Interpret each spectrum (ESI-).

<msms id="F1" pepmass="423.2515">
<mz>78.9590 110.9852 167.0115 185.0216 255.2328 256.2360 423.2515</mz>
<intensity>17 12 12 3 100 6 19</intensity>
<ann>"O3P-" "CH4O4P-" "C4H8O5P-" "" "C16H31O2-" "" "precursor"</ann>
</msms>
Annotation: [M-H]- of C20H41O7P; a weak lead is CCCCCCCCCCCCCCCC(=O)OCC(O)COP(=O)(O)OC or something close to it. Energy setting: 27.5.
Candidates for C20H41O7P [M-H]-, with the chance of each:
- CCCCCCCCCCCCCCCC(=O)OCC(O)COP(=O)(O)OC, p=0.56
- CCCCCCCCCCCCCCCC(=O)OC(CO)COP(=O)(O)OC (in silico), p=0.04
- (2-methoxy-3-phosphonooxypropyl) hexadecanoate, CCCCCCCCCCCCCCCC(=O)OCC(COP(=O)(O)O)OC, p=0.04
- something else, p=0.36

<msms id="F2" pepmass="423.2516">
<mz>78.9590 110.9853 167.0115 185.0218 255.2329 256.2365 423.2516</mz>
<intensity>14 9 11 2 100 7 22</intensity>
<ann>"O3P-" "CH4O4P-" "C4H8O5P-" "" "C16H31O2-" "" "precursor"</ann>
</msms>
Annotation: [M-H]- of C20H41O7P; a weak lead is CCCCCCCCCCCCCCCC(=O)OCC(O)COP(=O)(O)OC or something close to it. Energy setting: 27.5.
Candidates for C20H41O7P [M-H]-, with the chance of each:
- CCCCCCCCCCCCCCCC(=O)OCC(O)COP(=O)(O)OC, p=0.56
- CCCCCCCCCCCCCCCC(=O)OC(CO)COP(=O)(O)OC (in silico), p=0.04
- (2-methoxy-3-phosphonooxypropyl) hexadecanoate, CCCCCCCCCCCCCCCC(=O)OCC(COP(=O)(O)O)OC, p=0.04
- something else, p=0.36

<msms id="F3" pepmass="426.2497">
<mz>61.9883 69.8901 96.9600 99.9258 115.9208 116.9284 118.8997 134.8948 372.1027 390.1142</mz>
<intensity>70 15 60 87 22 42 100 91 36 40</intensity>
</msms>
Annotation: Ion formula probably C22H36NO7-. Some main peaks are unassigned, so the spectrum may be mixed. Energy setting: 27.5.

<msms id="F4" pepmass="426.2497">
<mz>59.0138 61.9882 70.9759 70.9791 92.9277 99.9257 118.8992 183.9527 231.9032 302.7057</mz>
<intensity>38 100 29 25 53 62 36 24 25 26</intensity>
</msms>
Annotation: The ion is C22H36NO7-. Some main peaks are unassigned, so the spectrum may be mixed. Energy setting: 27.5.

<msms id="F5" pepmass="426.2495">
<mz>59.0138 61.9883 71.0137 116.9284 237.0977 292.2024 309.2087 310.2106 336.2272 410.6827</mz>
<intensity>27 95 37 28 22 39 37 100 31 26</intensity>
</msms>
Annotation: Ion formula probably C22H36NO7-. Energy setting: 27.5.

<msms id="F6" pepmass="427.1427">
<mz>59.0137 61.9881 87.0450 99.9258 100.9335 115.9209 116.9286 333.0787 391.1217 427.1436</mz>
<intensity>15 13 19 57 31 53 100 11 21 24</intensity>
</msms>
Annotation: Precursor loses 2 H2O to 391.1217. Low-mass fragments fit 87.0450 C4H7O2-, 59.0137 C2H3O2-. Energy setting: 27.5.

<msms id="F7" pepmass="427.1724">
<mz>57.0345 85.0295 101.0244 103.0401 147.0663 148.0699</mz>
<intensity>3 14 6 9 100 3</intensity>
<ann>"" "C4H5O2-" "C4H5O3-" "C4H7O3-" "C6H11O4-" ""</ann>
</msms>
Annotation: Ion formula probably C19H27N2O9-. Energy setting: 27.5.

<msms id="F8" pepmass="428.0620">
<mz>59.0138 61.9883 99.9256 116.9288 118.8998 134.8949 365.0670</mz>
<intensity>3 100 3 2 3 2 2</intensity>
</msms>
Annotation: Formula candidates: C20H14NO10- (56% of fragment height). Energy setting: 27.5.

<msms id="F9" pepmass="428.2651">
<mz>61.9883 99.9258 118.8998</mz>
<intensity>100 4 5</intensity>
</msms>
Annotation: Formula candidates: C22H38NO7- (63% of fragment height). Energy setting: 27.5.

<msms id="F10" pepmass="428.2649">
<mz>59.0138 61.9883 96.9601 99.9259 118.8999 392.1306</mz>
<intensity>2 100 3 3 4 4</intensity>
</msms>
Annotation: Formula candidates: C22H38NO7- (60% of fragment height). Energy setting: 27.5.

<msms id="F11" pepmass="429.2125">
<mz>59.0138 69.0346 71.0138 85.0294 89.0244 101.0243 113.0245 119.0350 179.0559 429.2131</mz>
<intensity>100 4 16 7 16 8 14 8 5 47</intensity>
<ann>"C2H3O2-" "C4H5O-" "C3H3O2-" "C4H5O2-" "C3H5O3-" "C4H5O3-" "C5H5O3-" "C4H7O4-" "C6H11O6-" "precursor"</ann>
</msms>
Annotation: C21H33O9-; most likely C21H34O9 as [M-H]-. No structure assigned. Energy setting: 27.5.

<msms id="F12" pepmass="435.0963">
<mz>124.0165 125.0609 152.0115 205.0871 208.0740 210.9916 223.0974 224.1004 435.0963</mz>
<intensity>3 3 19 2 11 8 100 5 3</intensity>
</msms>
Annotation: Formula candidates: C17H23O11S- (93% of fragment height). The first would be C17H24O11S as [M-H]-. Under C17H23O11S-: fragment formulas: 223.0974 C12H15O4-, 210.9916 C5H7O7S-. Energy setting: 27.5.

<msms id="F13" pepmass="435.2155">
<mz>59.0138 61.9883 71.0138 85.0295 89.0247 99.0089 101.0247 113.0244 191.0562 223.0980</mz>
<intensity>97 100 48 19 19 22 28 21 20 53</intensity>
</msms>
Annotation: Low-mass fragments fit 113.0244 C5H5O3-, 101.0247 C4H5O3-, 99.0089 C4H3O3-, 89.0247 C3H5O3-, 85.0295 C4H5O2-, 71.0138 C3H3O2-, 59.0138 C2H3O2-. Energy setting: 27.5.

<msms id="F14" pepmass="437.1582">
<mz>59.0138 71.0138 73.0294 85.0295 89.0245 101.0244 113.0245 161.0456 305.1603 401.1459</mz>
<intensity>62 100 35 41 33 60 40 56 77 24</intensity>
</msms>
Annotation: Formula candidates: C18H30O10P- (97% of fragment height); C19H30ClO9- (92% of fragment height). The first would be C18H31O10P as [M-H]-. Under C18H30O10P-: fragment formulas: 305.1603 C14H25O7-, 161.0456 C6H9O5-, 113.0245 C5H5O3-, 101.0244 C4H5O3-, 89.0245 C3H5O3-, 85.0295 C4H5O2-, 73.0294 C3H5O2-, 71.0138 C3H3O2-, 59.0138 C2H3O2-. Energy setting: 27.5.

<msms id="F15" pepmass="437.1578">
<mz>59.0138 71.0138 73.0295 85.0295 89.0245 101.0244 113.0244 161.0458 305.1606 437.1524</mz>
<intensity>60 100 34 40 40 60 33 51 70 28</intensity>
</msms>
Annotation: Formula candidates: C18H30O10P- (100% of fragment height). The first would be C18H31O10P as [M-H]-. Under C18H30O10P-: fragment formulas: 305.1606 C14H25O7-, 161.0458 C6H9O5-, 113.0244 C5H5O3-, 101.0244 C4H5O3-, 89.0245 C3H5O3-, 85.0295 C4H5O2-, 73.0295 C3H5O2-, 71.0138 C3H3O2-, 59.0138 C2H3O2-. Energy setting: 27.5.

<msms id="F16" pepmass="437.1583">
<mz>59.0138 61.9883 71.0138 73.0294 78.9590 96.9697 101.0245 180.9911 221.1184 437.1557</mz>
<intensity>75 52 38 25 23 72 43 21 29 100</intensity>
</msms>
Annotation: Low-mass fragments fit 101.0245 C4H5O3-, 73.0294 C3H5O2-, 71.0138 C3H3O2-, 59.0138 C2H3O2-. Energy setting: 27.5.

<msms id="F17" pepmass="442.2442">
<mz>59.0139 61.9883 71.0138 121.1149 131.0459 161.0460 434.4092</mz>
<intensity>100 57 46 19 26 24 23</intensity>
<ann>"C2H3O2-" "" "C3H3O2-" "" "" "C6H9O5-" ""</ann>
</msms>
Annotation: Ion formula probably C22H36NO8-. Energy setting: 27.5.

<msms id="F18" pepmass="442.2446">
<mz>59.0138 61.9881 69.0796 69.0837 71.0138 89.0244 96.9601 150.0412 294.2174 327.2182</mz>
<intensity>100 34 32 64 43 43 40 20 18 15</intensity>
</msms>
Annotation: Ion formula probably C22H36NO8-. Energy setting: 27.5.

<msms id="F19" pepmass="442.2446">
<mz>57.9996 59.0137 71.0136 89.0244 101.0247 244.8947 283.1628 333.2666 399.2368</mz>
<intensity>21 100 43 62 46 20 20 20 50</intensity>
<ann>"" "C2H3O2-" "C3H3O2-" "C3H5O3-" "C4H5O3-" "" "" "" ""</ann>
</msms>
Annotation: Ion formula probably C22H36NO8-. Energy setting: 27.5.

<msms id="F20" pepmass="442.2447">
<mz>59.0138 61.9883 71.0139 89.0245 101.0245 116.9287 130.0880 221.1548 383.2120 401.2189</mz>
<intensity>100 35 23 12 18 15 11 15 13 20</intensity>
<ann>"C2H3O2-" "" "C3H3O2-" "C3H5O3-" "C4H5O3-" "" "C6H12NO2-" "C14H21O2-" "" "C20H33O8-"</ann>
</msms>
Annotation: Ion formula probably C22H36NO8-. Energy setting: 27.5.

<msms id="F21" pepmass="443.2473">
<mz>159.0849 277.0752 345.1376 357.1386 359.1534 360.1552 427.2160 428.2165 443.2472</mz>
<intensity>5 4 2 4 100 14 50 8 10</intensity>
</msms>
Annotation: Formula candidates: C23H39O6S- (74% of fragment height); C26H36ClN2O2- (59% of fragment height). The first would be C23H40O6S as [M-H]-. Under C23H39O6S-: assigned ions: 427.2160 C22H35O6S-, 359.1534 C17H27O6S-, 159.0849 C8H15OS-. Energy setting: 27.5.

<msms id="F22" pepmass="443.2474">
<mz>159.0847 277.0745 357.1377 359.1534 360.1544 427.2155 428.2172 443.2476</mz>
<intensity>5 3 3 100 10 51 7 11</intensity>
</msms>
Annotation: Formula candidates: C23H39O6S- (69% of fragment height); C26H36ClN2O2- (61% of fragment height). The first would be C23H40O6S as [M-H]-. Under C23H39O6S-: assigned ions: 427.2155 C22H35O6S-, 359.1534 C17H27O6S-, 159.0847 C8H15OS-. Energy setting: 27.5.

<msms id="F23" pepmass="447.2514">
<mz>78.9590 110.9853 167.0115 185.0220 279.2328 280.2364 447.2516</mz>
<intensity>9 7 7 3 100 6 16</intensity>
<ann>"O3P-" "CH4O4P-" "C4H8O5P-" "" "C18H31O2-" "" "precursor"</ann>
</msms>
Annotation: [M-H]- of C22H41O7P; a weak lead is CCCCCC=CCC=CCCCCCCCC(=O)OCC(O)COP(=O)(O)OC or something close to it. Energy setting: 27.5.
Candidates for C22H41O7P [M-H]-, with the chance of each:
- CCCCCC=CCC=CCCCCCCCC(=O)OCC(O)COP(=O)(O)OC, p=0.56
- CCCCCC=CCC=CCCCCCCCC(=O)OC(CO)COP(=O)(O)OC (in silico), p=0.06
- something else, p=0.38

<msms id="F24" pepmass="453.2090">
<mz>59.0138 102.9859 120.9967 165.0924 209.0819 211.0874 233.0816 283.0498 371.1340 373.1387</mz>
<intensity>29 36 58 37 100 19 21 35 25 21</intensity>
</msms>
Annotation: Low-mass fragments fit 165.0924 C10H13O2-, 59.0138 C2H3O2-. Energy setting: 27.5.

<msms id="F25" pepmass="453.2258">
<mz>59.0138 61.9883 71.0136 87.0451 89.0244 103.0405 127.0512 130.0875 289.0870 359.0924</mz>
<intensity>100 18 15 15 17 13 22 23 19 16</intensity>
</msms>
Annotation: Low-mass fragments fit 130.0875 C6H12NO2-, 127.0512 C5H7N2O2-, 103.0405 C4H7O3-, 89.0244 C3H5O3-, 87.0451 C4H7O2-, 71.0136 C3H3O2-, 59.0138 C2H3O2-. Formula candidates: C23H29N6O4- (74% of fragment height). Energy setting: 27.5.

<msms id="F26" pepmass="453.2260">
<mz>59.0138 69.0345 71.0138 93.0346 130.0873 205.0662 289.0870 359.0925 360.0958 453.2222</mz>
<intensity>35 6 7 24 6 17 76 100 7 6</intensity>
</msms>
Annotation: Low-mass fragments fit 130.0873 C6H12NO2-, 93.0346 C6H5O-, 71.0138 C3H3O2-, 69.0345 C4H5O-, 59.0138 C2H3O2-. Energy setting: 27.5.

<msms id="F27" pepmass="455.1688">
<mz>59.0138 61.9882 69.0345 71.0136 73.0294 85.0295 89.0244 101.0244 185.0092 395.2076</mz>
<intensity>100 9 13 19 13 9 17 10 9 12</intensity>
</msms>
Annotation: Low-mass fragments fit 101.0244 C4H5O3-, 89.0244 C3H5O3-, 85.0295 C4H5O2-, 73.0294 C3H5O2-, 71.0136 C3H3O2-, 69.0345 C4H5O-, 59.0138 C2H3O2-. Energy setting: 27.5.

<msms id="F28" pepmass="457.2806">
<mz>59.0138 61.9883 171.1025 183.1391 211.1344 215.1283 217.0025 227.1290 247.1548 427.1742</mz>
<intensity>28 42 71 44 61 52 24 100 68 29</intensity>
<ann>"C2H3O2-" "" "C9H15O3-" "C11H19O2-" "C12H19O3-" "C11H19O4-" "" "C12H19O4-" "C12H23O5-" ""</ann>
</msms>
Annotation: Ion formula probably C24H41O8-. Energy setting: 27.5.

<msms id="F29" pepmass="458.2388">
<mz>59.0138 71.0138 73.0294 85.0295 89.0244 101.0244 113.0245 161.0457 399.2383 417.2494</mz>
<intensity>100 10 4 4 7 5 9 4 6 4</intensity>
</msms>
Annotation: Formula candidates: C22H36NO9- (87% of fragment height). Under C22H36NO9-: fragments: 399.2383 C21H35O7-, 113.0245 C5H5O3-, 101.0244 C4H5O3-, 89.0244 C3H5O3-, 71.0138 C3H3O2-, 59.0138 C2H3O2-. Energy setting: 27.5.

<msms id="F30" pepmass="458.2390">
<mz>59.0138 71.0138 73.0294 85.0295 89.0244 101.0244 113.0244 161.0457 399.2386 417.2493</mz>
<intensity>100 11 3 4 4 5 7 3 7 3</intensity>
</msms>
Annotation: Formula candidates: C22H36NO9- (95% of fragment height). The first would be C22H37NO9 as [M-H]-. Under C22H36NO9-: peaks explained: 399.2386 C21H35O7-, 113.0244 C5H5O3-, 101.0244 C4H5O3-, 89.0244 C3H5O3-, 85.0295 C4H5O2-, 71.0138 C3H3O2-, 59.0138 C2H3O2-. Energy setting: 27.5.

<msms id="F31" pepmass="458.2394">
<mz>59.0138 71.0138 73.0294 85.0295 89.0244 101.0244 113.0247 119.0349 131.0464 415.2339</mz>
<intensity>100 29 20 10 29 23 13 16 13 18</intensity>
<ann>"C2H3O2-" "C3H3O2-" "C3H5O2-" "C4H5O2-" "C3H5O3-" "C4H5O3-" "C5H5O3-" "C4H7O4-" "" "C21H35O8-"</ann>
</msms>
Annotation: Ion formula probably C22H36NO9-. Energy setting: 27.5.

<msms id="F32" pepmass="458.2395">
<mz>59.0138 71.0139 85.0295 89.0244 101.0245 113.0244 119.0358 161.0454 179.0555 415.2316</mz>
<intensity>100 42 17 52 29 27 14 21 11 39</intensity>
<ann>"C2H3O2-" "C3H3O2-" "C4H5O2-" "C3H5O3-" "C4H5O3-" "C5H5O3-" "C4H7O4-" "C6H9O5-" "C6H11O6-" ""</ann>
</msms>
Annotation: Ion formula probably C22H36NO9-. Energy setting: 27.5.

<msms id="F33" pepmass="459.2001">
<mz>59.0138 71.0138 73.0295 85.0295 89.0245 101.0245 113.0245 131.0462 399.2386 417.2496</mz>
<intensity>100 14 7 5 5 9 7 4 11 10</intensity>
<ann>"C2H3O2-" "C3H3O2-" "C3H5O2-" "C4H5O2-" "C3H5O3-" "C4H5O3-" "C5H5O3-" "" "" ""</ann>
</msms>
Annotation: [M+Cl]- of C19H36O10; a weak lead is CCCCCCCCOC1OC(COC2OCC(O)C(O)C2O)C(O)C(O)C1O or something close to it. Energy setting: 27.5.
Candidates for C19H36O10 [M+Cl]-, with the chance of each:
- CCCCCCCCOC1OC(COC2OCC(O)C(O)C2O)C(O)C(O)C1O, p=0.06
- CCCCCCCCOC1OC(CO)C(O)C(O)C1OC1OCC(O)C(O)C1O, p=0.06
- CCCCCCCCOC1OC(COC2OC(CO)C(O)C2O)C(O)C(O)C1O, p=0.04
- CCCCCCCCOC1OC(C(CO)OC2OC(CO)C(O)C2O)C(O)C1O, p=0.04
- something else, p=0.80

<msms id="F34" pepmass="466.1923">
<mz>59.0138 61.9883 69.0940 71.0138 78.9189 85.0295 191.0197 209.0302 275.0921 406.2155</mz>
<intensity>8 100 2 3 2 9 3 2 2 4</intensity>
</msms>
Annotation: Formula candidates: C19H32NO12- (75% of fragment height). Under C19H32NO12-: peaks explained: 85.0295 C4H5O2-, 59.0138 C2H3O2-. Energy setting: 27.5.

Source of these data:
Organism listed for the study: Rostellularia procumbens
MS platform: Q Exactive
Data set: Reference metabolome of Rostellularia procumbens, several tissues, redundant spectra removed
